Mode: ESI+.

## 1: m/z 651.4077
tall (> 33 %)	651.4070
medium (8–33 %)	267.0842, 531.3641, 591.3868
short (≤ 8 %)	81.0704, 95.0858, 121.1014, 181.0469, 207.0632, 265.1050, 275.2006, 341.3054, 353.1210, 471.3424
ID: Ion formula probably C34H60NaO10+. Estimated probability 0.51. Retention time: 464 s.
Assigned peaks: m/z 81.0704 C6H9+; m/z 95.0858 C7H11+; m/z 121.1014 C9H13+; m/z 181.0469 C7H10NaO4+; m/z 207.0632 C9H12NaO4+; m/z 265.1050 C12H18NaO5+; m/z 267.0842 C11H16NaO6+; m/z 275.2006 C18H27O2+; m/z 341.3054 C21H41O3+; m/z 353.1210 C15H22NaO8+; m/z 531.3641 C30H52NaO6+ (C4H8O4 lost); m/z 591.3868 C32H56NaO8+ (C2H4O2 lost); m/z 651.4070 precursor

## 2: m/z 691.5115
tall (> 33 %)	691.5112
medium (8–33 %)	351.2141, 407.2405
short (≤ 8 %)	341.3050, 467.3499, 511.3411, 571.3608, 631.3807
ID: C39H72NaO8+; most likely C39H72O8 as [M+Na]+. No structure assigned. This scan alone may not settle the call. Estimated probability 0.78. Retention time: 464 s.
Assigned peaks: m/z 341.3050 C21H41O3+; m/z 351.2141 C18H32NaO5+; m/z 407.2405 C21H36NaO6+; m/z 691.5112 precursor

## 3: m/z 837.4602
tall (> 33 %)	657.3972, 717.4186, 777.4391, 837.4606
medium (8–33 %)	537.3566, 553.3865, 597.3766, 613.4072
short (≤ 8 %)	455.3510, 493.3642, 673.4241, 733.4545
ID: C42H70NaO15+; most likely C42H70O15 as [M+Na]+. No structure assigned. Estimated probability 0.74. Retention time: 465 s.
Assigned peaks: m/z 493.3642 C31H50NaO3+; m/z 537.3566 C32H50NaO5+; m/z 553.3865 C33H54NaO5+; m/z 597.3766 C34H54NaO7+; m/z 613.4072 C35H58NaO7+; m/z 657.3972 C36H58NaO9+ (C6H12O6 lost); m/z 717.4186 C38H62NaO11+ (C4H8O4 lost); m/z 777.4391 C40H66NaO13+ (C2H4O2 lost); m/z 837.4606 precursor

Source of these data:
Species: Betula populifolia
Acquired on: Orbitrap Fusion
Sample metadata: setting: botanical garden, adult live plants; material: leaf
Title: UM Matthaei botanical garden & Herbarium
Keywords: Plant peptides
